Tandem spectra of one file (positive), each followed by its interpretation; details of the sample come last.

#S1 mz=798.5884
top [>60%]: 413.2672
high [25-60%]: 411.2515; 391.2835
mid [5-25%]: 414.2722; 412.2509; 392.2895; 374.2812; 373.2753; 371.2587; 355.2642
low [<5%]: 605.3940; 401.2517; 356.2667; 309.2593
The ion is C48H80NO8+. This ion alone may not settle the call. Observed at 5.7 min.

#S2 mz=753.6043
top [>60%]: 359.2943 [C24H39O2+]
high [25-60%]: 360.2980
mid [5-25%]: 341.2840 [C24H37O+]; 323.2758 [C24H35+]; 263.2038; 249.1878; 245.2288 [C18H29+]; 205.1595 [C14H21O+]; 195.1400; 189.1685; 177.1678; 163.1490 [C12H19+]; 149.1343; 135.1171 [C10H15+]
The ion is C48H81O6+. A better scan would help confirm this. Observed at 6.9 min.

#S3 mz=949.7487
top [>60%]: 457.3693 [C30H49O3+]
high [25-60%]: 458.3721; 439.3600 [C30H47O2+]
mid [5-25%]: 459.3831 [C30H51O3+]; 440.3616; 422.3535; 421.3473 [C30H45O+]; 399.3269 [C27H43O2+]; 263.2022 [C17H27O2+]; 233.1916 [C16H25O+]; 219.1754 [C15H23O+]; 193.1598 [C13H21O+]; 189.1659; 135.1174 [C10H15+]
Best ion formula, uncertain: C60H101O8+. Observed at 6.4 min.

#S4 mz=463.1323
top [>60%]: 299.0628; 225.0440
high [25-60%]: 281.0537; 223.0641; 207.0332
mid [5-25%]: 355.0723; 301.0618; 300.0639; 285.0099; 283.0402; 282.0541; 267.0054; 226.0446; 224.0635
No confident formula. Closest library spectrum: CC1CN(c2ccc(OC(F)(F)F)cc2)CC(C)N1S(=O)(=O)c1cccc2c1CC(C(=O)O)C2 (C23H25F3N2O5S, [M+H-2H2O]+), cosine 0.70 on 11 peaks; too weak to name it. Observed at 7.8 min.

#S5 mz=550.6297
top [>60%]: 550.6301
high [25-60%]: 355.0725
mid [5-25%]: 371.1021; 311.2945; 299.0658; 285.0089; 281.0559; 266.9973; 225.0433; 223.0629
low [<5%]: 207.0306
Reads as siloxane background ion. Observed at 8.5 min.

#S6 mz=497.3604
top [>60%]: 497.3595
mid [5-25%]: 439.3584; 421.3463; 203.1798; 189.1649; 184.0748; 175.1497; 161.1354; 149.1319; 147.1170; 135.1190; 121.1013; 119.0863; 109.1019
Fragments with one fitting formula: 147.1170 C11H15+, 121.1013 C9H13+, 119.0863 C9H11+, 109.1019 C8H13+. Formula candidates: C30H50NaO4+ (score 0.11, explains 81%). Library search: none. Observed at 6.4 min.

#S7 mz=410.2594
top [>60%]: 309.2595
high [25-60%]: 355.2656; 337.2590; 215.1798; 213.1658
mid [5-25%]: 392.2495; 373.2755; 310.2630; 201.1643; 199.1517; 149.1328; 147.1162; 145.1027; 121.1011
Precursor loses H2O to 392.2495. Fragments with one fitting formula: 149.1328 C11H17+, 145.1027 C11H13+, 121.1011 C9H13+. No confident formula. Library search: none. Observed at 5.7 min.

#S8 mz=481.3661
top [>60%]: 481.3662 [C30H50NaO3+ (precursor)]
high [25-60%]: 423.3611; 229.1952 [C17H25+]; 221.1909 [C15H25O+]; 203.1809 [C15H23+]; 175.1491 [C13H19+]; 163.1497 [C12H19+]; 161.1337 [C12H17+]
mid [5-25%]: 441.3733; 217.1958 [C16H25+]; 215.1802 [C16H23+]; 189.1647 [C14H21+]; 121.1010 [C9H13+]; 95.0853 [C7H11+]
Likely formula C30H50O3 ([M+Na]+, ion C30H50NaO3+). Observed at 7.3 min.

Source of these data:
Organism or sample type: Acinonyx jubatus
Instrument: maXis
Study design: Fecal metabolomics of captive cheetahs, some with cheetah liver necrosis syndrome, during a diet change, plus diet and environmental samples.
Material: feces
Treatment: Special Beef diet
Health: healthy
Dataset: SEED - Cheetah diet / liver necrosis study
